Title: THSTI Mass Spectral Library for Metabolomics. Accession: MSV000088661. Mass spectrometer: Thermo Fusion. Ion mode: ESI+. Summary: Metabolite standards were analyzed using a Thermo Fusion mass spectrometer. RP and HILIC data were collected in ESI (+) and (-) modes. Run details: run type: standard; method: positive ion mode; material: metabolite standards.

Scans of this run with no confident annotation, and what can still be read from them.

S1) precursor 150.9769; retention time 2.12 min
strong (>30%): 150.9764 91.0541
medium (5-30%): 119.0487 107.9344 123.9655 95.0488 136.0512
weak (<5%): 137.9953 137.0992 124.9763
No confident match or formula.

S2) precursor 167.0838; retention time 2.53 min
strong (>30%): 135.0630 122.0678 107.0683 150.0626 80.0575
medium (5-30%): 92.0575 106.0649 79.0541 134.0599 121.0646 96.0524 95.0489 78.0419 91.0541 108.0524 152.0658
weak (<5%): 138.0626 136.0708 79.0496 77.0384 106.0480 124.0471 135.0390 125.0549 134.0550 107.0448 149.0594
Small ions: 91.0541 C7H7+, 79.0541 C6H7+.

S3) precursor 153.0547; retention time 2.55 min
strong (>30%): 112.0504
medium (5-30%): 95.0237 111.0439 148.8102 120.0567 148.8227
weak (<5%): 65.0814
Tentative composition C8H9O3+. Much of the strong signal is not assigned to this ion.

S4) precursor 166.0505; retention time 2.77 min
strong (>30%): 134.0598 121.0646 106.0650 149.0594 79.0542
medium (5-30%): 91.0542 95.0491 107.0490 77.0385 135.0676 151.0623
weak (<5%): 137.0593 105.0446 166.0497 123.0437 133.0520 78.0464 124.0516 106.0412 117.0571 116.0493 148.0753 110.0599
Likely formula C8H7NO3 ([M+H]+, ion C8H8NO3+).

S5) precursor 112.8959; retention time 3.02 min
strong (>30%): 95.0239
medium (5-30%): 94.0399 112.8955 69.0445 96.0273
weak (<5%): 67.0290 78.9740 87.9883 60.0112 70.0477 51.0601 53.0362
No confident match or formula.

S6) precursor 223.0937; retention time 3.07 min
strong (>30%): 112.0504 [C4H6N3O+] 98.9752
medium (5-30%): 116.9856 99.9783 148.8107 117.9890 140.0011 134.9958 96.9217 148.8190 148.8279
weak (<5%): 128.1517 141.0043 84.8792 73.9543 124.9128 127.9801 83.9220 64.9035 58.9297 163.9397
Tentative composition C8H11N6O2+. The call may need more than this one scan.

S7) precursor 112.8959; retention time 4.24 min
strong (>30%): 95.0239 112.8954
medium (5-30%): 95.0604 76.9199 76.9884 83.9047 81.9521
Precursor loses HCl to 76.9199.

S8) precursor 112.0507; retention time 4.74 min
strong (>30%): 112.0504 [C4H6N3O+ (precursor)] 95.0240 [C4H3N2O+ loss of NH3]
medium (5-30%): 95.0601 94.0397 [C4H4N3+ loss of H2O] 69.0445 [C3H5N2+ loss of HNCO]
weak (<5%): 50.9732 58.9910 88.8884 68.0129 [C3H2NO+ loss of CH4N2]
Tentatively Cytosine, N=c1ccnc(O)[nH]1 or a related isomer (C4H5N3O, [M+H]+).
Structure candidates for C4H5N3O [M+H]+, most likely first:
Cytosine, N=c1ccnc(O)[nH]1 0.37
not listed 0.63

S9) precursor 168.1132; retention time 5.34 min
strong (>30%): 95.0603 [C5H7N2+ loss of C3H7NO] 124.0867 [C6H10N3+ loss of C2H4O]
medium (5-30%): 150.1020 [C8H12N3+ loss of H2O] 107.0601 [C6H7N2+ loss of C2H7NO] 112.0868 [C5H10N3+ loss of C3H4O] 83.0601 [C4H7N2+ loss of C4H7NO] 109.0631
weak (<5%): 64.9550 117.9796 80.9839 96.1279 109.9495
Tentative composition C8H14N3O+. The call may need more than this one scan.
Structure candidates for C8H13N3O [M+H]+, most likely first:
N-[2-(1H-imidazol-5-yl)ethyl]propanamide, CCC(=O)NCCc1cnc[nH]1 (in silico) 0.13
not listed 0.87

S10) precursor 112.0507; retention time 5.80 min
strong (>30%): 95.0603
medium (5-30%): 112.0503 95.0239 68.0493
Likely formula C4H5N3O ([M+H]+, ion C4H6N3O+). Much of the strong signal is not assigned to this ion.

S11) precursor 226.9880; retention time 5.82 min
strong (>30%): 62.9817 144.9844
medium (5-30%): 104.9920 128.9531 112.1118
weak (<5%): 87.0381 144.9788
Reads as salt cluster ion (C4H7O5Na4+).

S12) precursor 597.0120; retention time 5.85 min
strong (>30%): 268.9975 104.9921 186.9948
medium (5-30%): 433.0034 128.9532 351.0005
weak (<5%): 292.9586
Reads as salt cluster ion (C14H21O14Na8+).

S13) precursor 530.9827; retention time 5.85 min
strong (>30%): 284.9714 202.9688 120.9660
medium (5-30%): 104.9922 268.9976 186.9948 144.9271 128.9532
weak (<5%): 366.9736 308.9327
Reads as inorganic or metal-containing ion.

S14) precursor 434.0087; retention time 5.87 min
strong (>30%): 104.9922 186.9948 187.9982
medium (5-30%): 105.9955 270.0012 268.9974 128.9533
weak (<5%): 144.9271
Unassigned.

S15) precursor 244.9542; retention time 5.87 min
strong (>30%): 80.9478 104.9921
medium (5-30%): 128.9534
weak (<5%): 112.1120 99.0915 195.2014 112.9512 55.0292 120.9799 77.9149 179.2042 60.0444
Reads as inorganic or metal-containing ion.

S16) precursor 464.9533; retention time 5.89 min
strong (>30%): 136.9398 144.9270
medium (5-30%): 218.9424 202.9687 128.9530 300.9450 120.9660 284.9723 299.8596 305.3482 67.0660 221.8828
Reads as inorganic or metal-containing ion.

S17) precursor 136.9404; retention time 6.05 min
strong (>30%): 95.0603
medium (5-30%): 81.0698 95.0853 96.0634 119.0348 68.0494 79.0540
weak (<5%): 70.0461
No annotation.

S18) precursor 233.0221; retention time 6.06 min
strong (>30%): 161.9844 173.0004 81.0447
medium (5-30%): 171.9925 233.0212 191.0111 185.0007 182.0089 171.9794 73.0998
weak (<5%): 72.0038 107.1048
Precursor loses C2H4O2 to 173.0004. Small ions: 81.0447 C4H5N2+.

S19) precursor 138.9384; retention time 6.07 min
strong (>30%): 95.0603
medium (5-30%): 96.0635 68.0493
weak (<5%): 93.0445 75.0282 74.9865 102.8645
Unassigned.
